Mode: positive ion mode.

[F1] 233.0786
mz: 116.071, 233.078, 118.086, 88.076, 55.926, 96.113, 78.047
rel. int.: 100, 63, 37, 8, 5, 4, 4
By mass alone: 118.086 C5H12NO2+, 116.071 C5H10NO2+, 88.076 C4H10NO+. No confident formula. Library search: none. Retention time: 1.7 min.

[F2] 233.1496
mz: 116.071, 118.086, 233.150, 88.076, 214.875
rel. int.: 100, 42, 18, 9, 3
Ion C10H21N2O4+, likely [M+H]+ of C10H20N2O4; structure open. Retention time: 1.7 min.
Possible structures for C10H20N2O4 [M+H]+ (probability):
  2-[bis(2-hydroxyethyl)amino]-1-morpholin-4-ylethanone, O=C(CN(CCO)CCO)N1CCOCC1, p=0.18
  OCCN1CCOC1C1OCCN1CCO, p=0.05
  not listed, p=0.77
Fragment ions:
  m/z 233.150 C10H21N2O4+ precursor
  m/z 118.086 C5H12NO2+
  m/z 116.071 C5H10NO2+
  m/z 88.076 C4H10NO+

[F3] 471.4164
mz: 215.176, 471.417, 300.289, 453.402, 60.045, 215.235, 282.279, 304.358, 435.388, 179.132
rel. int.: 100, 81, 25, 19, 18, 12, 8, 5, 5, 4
Tentative composition C27H55N2O4+. Retention time: 1.7 min.
Fragment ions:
  m/z 471.417 C27H55N2O4+ precursor
  m/z 300.289 C18H38NO2+
  m/z 282.279 C18H36NO+
  m/z 215.176 C11H23N2O2+
  m/z 60.045 C2H6NO+

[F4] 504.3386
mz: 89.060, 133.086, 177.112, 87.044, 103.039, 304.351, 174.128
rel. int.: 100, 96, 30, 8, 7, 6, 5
[M+NH4]+ of C22H46O11; best candidate, uncertain: CCOCCOCCOCCOCCOCCOCCOCCOCCOCCOCCO. Retention time: 1.7 min.
Possible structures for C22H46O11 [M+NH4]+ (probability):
  CCOCCOCCOCCOCCOCCOCCOCCOCCOCCOCCO, p=0.63
  OCCOCCOCCOCCOCCCCOCCOCCOCCOCCOCCO, p=0.03
  not listed, p=0.34
Fragment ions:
  m/z 177.112 C8H17O4+
  m/z 174.128 C12H16N+
  m/z 133.086 C6H13O3+
  m/z 103.039 C4H7O3+
  m/z 89.060 C4H9O2+
  m/z 87.044 C4H7O2+

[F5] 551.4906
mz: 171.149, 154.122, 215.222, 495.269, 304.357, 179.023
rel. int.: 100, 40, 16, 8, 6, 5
Ranked ion formulas (unconfirmed): C32H63N4O3+ 0.22. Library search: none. Retention time: 1.7 min.

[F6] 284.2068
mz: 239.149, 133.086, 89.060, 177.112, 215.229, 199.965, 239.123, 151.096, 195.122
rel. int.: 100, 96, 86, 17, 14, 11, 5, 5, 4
[M+NH4]+ of C12H26O6; best candidate, uncertain: 3,6,9,12,15-Pentaoxaheptadecan-1-ol, CCOCCOCCOCCOCCOCCO. Class: Organooxygen compounds. Retention time: 1.7 min.
Possible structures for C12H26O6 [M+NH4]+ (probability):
  3,6,9,12,15-Pentaoxaheptadecan-1-ol, CCOCCOCCOCCOCCOCCO, p=0.54
  not listed, p=0.46
Fragment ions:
  m/z 239.149 C10H23O6+ (loss of C2H7N)
  m/z 151.096 C6H15O4+
  m/z 133.086 C6H13O3+
  m/z 89.060 C4H9O2+

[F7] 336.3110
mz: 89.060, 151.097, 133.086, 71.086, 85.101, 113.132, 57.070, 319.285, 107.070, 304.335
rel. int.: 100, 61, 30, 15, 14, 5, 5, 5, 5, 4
Likely Triethylene Glycol Monododecyl Ether, CCCCCCCCCCCCOCCOCCOCCO or a close isomer (C18H38O4, [M+NH4]+). Retention time: 1.8 min.
Possible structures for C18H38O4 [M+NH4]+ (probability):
  Triethylene Glycol Monododecyl Ether, CCCCCCCCCCCCOCCOCCOCCO, p=0.71
  2-[2-[2-(10-methylundecoxy)ethoxy]ethoxy]ethanol, CC(C)CCCCCCCCCOCCOCCOCCO, p=0.06
  2-[2-[2-(3-methylundecoxy)ethoxy]ethoxy]ethanol, CCCCCCCCC(C)CCOCCOCCOCCO, p=0.05
  2-[2-[2-(9-methylundecoxy)ethoxy]ethoxy]ethanol, CCC(C)CCCCCCCCOCCOCCOCCO, p=0.04
  2-[2-[2-(5-methylundecoxy)ethoxy]ethoxy]ethanol, CCCCCCC(C)CCCCOCCOCCOCCO, p=0.03
  not listed, p=0.11
Fragment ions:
  m/z 319.285 C18H39O4+ (loss of NH3)
  m/z 151.097 C6H15O4+
  m/z 113.132 C8H17+
  m/z 107.070 C4H11O3+
  m/z 85.101 C6H13+
  m/z 71.086 C5H11+
  m/z 57.070 C4H9+

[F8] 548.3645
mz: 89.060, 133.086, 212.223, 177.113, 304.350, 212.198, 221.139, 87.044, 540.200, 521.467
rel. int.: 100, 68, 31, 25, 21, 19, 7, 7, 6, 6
Tentative composition C24H54NO12+. This spectrum alone may not be enough to confirm it. Retention time: 1.8 min.
Fragment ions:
  m/z 221.139 C10H21O5+
  m/z 177.113 C8H17O4+
  m/z 133.086 C6H13O3+
  m/z 89.060 C4H9O2+
  m/z 87.044 C4H7O2+

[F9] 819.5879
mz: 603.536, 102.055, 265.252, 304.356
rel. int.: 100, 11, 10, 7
A weak lead: PS 37:2, C43H80NO10P, [M+NH4]+. Another ion of the same compound would help confirm this. Retention time: 1.8 min.
Fragment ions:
  m/z 265.252 C18H33O+
  m/z 102.055 C4H8NO2+

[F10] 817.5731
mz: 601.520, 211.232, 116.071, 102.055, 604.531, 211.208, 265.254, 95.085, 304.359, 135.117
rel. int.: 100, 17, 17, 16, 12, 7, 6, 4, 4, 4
A weak lead: PS 35:1, C41H78NO10P, [M+CH3CN+H]+. Another ion of the same compound would help confirm this. Retention time: 1.8 min.
Fragment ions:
  m/z 604.531 C38H70NO4+
  m/z 265.254 C18H33O+
  m/z 135.117 C10H15+
  m/z 116.071 C5H10NO2+
  m/z 102.055 C4H8NO2+
  m/z 95.085 C7H11+

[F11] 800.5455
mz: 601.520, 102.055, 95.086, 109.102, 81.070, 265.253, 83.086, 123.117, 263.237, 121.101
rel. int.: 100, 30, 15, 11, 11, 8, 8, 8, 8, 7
By mass alone: 123.117 C9H15+, 121.101 C9H13+, 109.102 C8H13+, 102.055 C4H8NO2+, 95.086 C7H11+, 83.086 C6H11+, 81.070 C6H9+. No confident formula. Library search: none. Retention time: 1.8 min.

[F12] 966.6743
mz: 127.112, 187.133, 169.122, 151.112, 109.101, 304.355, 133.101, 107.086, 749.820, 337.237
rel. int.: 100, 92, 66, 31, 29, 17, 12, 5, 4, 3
By mass alone: 151.112 C10H15O+, 133.101 C10H13+, 109.101 C8H13+. No confident formula. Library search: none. Retention time: 1.8 min.

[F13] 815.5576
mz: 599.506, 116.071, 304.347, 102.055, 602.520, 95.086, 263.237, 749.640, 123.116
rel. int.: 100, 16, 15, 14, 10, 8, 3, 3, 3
Tentative composition C43H80N2O10P+. Another ion of the same compound would help confirm this. Retention time: 1.9 min.
Fragment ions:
  m/z 116.071 C5H10NO2+
  m/z 102.055 C4H8NO2+
  m/z 95.086 C7H11+

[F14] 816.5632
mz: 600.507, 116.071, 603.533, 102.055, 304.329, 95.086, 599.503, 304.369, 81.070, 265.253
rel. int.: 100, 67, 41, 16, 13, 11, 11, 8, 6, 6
By mass alone: 116.071 C5H10NO2+, 102.055 C4H8NO2+, 95.086 C7H11+, 81.070 C6H9+. No confident formula. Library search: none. Retention time: 1.9 min.

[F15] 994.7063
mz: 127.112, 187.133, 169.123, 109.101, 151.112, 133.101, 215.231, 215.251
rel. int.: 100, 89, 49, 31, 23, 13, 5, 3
By mass alone: 169.123 C10H17O2+, 151.112 C10H15O+, 133.101 C10H13+, 127.112 C8H15O+, 109.101 C8H13+. No confident formula. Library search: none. Retention time: 1.9 min.

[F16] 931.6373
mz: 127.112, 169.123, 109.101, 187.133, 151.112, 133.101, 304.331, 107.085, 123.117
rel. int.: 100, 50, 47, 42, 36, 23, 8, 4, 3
By mass alone: 169.123 C10H17O2+, 133.101 C10H13+, 127.112 C8H15O+, 109.101 C8H13+. No confident formula. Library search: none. Retention time: 1.9 min.

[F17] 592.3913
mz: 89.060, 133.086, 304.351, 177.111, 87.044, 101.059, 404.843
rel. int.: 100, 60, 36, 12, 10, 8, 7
Ion C26H58NO13+, likely [M+NH4]+ of C26H54O13; structure open. Class: Organooxygen compounds. Retention time: 1.9 min.
Possible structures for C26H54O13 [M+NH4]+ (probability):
  CCOCCOCCOCCOCCOCCOCCOCCOCCOCCOCCOCCOCCO, p=0.30
  OCCOCCOCCOCCOCCOCCCCOCCOCCOCCOCCOCCOCCO, p=0.05
  not listed, p=0.65
Fragment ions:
  m/z 177.111 C8H17O4+
  m/z 133.086 C6H13O3+
  m/z 101.059 C5H9O2+
  m/z 89.060 C4H9O2+
  m/z 87.044 C4H7O2+

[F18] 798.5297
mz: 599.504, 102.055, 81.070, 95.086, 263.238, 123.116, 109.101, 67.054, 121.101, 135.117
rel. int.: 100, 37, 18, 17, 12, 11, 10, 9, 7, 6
Likely the lipid PS 35:1 (C41H78NO10P, [M+Na]+). Another ion of the same compound would help confirm this. Retention time: 1.9 min.
Fragment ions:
  m/z 263.238 C18H31O+
  m/z 135.117 C10H15+
  m/z 123.116 C9H15+
  m/z 121.101 C9H13+
  m/z 109.101 C8H13+
  m/z 102.055 C4H8NO2+
  m/z 95.086 C7H11+
  m/z 81.070 C6H9+
  m/z 67.054 C5H7+

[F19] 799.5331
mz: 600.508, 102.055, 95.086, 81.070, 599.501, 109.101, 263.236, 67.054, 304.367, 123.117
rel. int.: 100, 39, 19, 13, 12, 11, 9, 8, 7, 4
By mass alone: 109.101 C8H13+, 102.055 C4H8NO2+, 95.086 C7H11+, 81.070 C6H9+, 67.054 C5H7+. No confident formula. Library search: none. Retention time: 1.9 min.

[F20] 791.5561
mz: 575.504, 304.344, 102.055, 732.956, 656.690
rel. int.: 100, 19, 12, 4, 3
Tentative composition C41H80N2O10P+. Another ion of the same compound would help confirm this. Retention time: 1.9 min.
Fragment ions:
  m/z 102.055 C4H8NO2+

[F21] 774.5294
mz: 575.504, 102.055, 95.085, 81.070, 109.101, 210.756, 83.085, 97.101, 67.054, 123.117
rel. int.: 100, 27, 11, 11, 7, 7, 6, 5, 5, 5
Ion C41H77NO10P+, likely [M+H]+ of C41H76NO10P; structure open. Retention time: 1.9 min.
Possible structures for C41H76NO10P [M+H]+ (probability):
  CCCCCC=CCC=CCCCCCCCC(=O)OC(COC(=O)CCCCCCCCCCCCCCC)COP(=O)(O)OCCNCC(=O)O, p=0.30
  CCCCCC=CCC=CCCCCCCCC(=O)OCC(COP(=O)(O)OCCNCC(=O)O)OC(=O)CCCCCCCCCCCCCCC (in silico), p=0.03
  not listed, p=0.67
Fragment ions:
  m/z 575.504 C37H67O4+
  m/z 123.117 C9H15+
  m/z 109.101 C8H13+
  m/z 102.055 C4H8NO2+
  m/z 97.101 C7H13+
  m/z 95.085 C7H11+
  m/z 83.085 C6H11+
  m/z 81.070 C6H9+
  m/z 67.054 C5H7+

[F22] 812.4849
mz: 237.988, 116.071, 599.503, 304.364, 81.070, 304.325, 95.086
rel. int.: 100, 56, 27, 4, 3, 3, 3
Likely the lipid PS 35:2 (C41H76NO10P, [M+K]+). Another ion of the same compound would help confirm this. Retention time: 1.9 min.
Fragment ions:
  m/z 599.503 C39H67O4+
  m/z 237.988 C4H10KNO6P+
  m/z 116.071 C5H10NO2+

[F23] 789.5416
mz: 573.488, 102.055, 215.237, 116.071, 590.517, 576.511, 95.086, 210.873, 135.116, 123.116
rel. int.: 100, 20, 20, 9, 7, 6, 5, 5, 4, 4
Tentative composition C41H78N2O10P+. Another ion of the same compound would help confirm this. Retention time: 1.9 min.
Fragment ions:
  m/z 215.237 C14H31O+
  m/z 135.116 C10H15+
  m/z 116.071 C5H10NO2+
  m/z 102.055 C4H8NO2+
  m/z 95.086 C7H11+

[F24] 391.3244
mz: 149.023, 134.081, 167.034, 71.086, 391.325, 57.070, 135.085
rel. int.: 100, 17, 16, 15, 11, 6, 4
Tentative composition C21H44NO5+. What was isolated is the M+1 isotope of that ion. Retention time: 1.9 min.

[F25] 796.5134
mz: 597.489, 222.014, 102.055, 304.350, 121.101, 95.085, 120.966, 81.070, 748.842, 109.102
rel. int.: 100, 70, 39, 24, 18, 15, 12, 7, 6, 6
Likely the lipid PS 35:2 (C41H76NO10P, [M+Na]+). Another ion of the same compound would help confirm this. Retention time: 1.9 min.
Fragment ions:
  m/z 222.014 C4H10NNaO6P+
  m/z 121.101 C9H13+
  m/z 109.102 C8H13+
  m/z 102.055 C4H8NO2+
  m/z 95.085 C7H11+
  m/z 81.070 C6H9+

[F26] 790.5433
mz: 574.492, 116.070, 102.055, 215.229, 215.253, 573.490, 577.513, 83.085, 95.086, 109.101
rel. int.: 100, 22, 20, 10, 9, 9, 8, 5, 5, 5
By mass alone: 116.070 C5H10NO2+, 102.055 C4H8NO2+, 95.086 C7H11+, 83.085 C6H11+. No confident formula. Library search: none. Retention time: 1.9 min.

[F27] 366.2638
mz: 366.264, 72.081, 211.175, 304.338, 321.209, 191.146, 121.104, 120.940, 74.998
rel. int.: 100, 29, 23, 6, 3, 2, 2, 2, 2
Tentative composition C21H36NO4+. This scan alone may not settle the call. Retention time: 1.9 min.

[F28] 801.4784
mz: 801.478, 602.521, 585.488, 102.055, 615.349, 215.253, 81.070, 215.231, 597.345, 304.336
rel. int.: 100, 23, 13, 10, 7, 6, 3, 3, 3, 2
By mass alone: 102.055 C4H8NO2+, 81.070 C6H9+. No confident formula. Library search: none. Retention time: 1.9 min.

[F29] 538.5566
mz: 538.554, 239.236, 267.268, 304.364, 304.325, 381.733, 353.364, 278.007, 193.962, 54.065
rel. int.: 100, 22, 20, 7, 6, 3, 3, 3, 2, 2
Tentative composition C35H72NO2+. This scan alone may not settle the call. Retention time: 1.9 min.

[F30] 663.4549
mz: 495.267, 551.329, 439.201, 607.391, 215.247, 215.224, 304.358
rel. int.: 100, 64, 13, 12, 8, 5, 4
Likely Tris(2,4-di-tert-butylphenyl)phosphate, CC(C)(C)c1ccc(OP(=O)(Oc2ccc(C(C)(C)C)cc2C(C)(C)C)Oc2ccc(C(C)(C)C)cc2C(C)(C)C)c(C(C)(C)C)c1 or a close isomer (C42H63O4P, [M+H]+). Class: Organic phosphoric acids and derivatives. Retention time: 2.0 min.
Possible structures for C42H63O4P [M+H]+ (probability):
  Tris(2,4-di-tert-butylphenyl)phosphate, CC(C)(C)c1ccc(OP(=O)(Oc2ccc(C(C)(C)C)cc2C(C)(C)C)Oc2ccc(C(C)(C)C)cc2C(C)(C)C)c(C(C)(C)C)c1, p=0.46
  tris(3,5-ditert-butylphenyl) phosphate, CC(C)(C)c1cc(OP(=O)(Oc2cc(C(C)(C)C)cc(C(C)(C)C)c2)Oc2cc(C(C)(C)C)cc(C(C)(C)C)c2)cc(C(C)(C)C)c1, p=0.04
  not listed, p=0.50
Fragment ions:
  m/z 607.391 C38H56O4P+ (loss of C4H8)
  m/z 551.329 C34H48O4P+
  m/z 495.267 C30H40O4P+

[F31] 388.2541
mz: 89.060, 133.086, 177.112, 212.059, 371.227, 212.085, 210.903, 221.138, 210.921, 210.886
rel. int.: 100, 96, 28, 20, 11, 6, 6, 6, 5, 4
Likely Octaethylene glycol, OCCOCCOCCOCCOCCOCCOCCOCCO (C16H34O9, [M+NH4]+). Retention time: 2.0 min.
Possible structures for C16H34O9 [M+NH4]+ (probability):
  Octaethylene glycol, OCCOCCOCCOCCOCCOCCOCCOCCO, p=0.87
  not listed, p=0.13
Fragment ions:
  m/z 371.227 C16H35O9+ (loss of NH3)
  m/z 177.112 C8H17O4+
  m/z 133.086 C6H13O3+
  m/z 89.060 C4H9O2+

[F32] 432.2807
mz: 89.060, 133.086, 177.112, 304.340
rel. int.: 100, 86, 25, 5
Likely Nonaethylene glycol, OCCOCCOCCOCCOCCOCCOCCOCCOCCO (C18H38O10, [M+NH4]+). Retention time: 2.1 min.
Possible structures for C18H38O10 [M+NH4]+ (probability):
  Nonaethylene glycol, OCCOCCOCCOCCOCCOCCOCCOCCOCCO, p=0.86
  not listed, p=0.14
Fragment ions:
  m/z 177.112 C8H17O4+
  m/z 133.086 C6H13O3+
  m/z 89.060 C4H9O2+

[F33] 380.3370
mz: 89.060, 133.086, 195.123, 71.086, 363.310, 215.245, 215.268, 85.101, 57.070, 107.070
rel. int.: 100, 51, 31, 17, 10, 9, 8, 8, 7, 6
Likely 3,6,9,12-Tetraoxatetracosan-1-ol, CCCCCCCCCCCCOCCOCCOCCOCCO or a close isomer (C20H42O5, [M+NH4]+). Retention time: 2.1 min.
Possible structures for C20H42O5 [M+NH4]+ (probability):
  3,6,9,12-Tetraoxatetracosan-1-ol, CCCCCCCCCCCCOCCOCCOCCOCCO, p=0.79
  2-[2-[2-[2-(5-methylundecoxy)ethoxy]ethoxy]ethoxy]ethanol, CCCCCCC(C)CCCCOCCOCCOCCOCCO, p=0.05
  not listed, p=0.16
Fragment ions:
  m/z 363.310 C20H43O5+ (loss of NH3)
  m/z 195.123 C8H19O5+
  m/z 107.070 C4H11O3+
  m/z 85.101 C6H13+
  m/z 71.086 C5H11+
  m/z 57.070 C4H9+

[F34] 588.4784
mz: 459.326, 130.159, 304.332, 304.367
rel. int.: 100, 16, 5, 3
Ranked ion formulas (unconfirmed): C40H62NO2+ 0.73. Under C40H62NO2+: main product ions: 459.326 C32H43O2+, 130.159 C8H20N+. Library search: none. Retention time: 2.2 min.

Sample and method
Species: Komagataella phaffii
Instrument: Q Exactive HF
Method: 2D HILIC-RP LC-MS/MS, positive mode, Q Exactive HF, data-dependent
Material: yeast cells lipid extract
Project: Komagataella phaffii lipids 2D RP HILIC
Tags: yeast, RP, HILIC, lipids
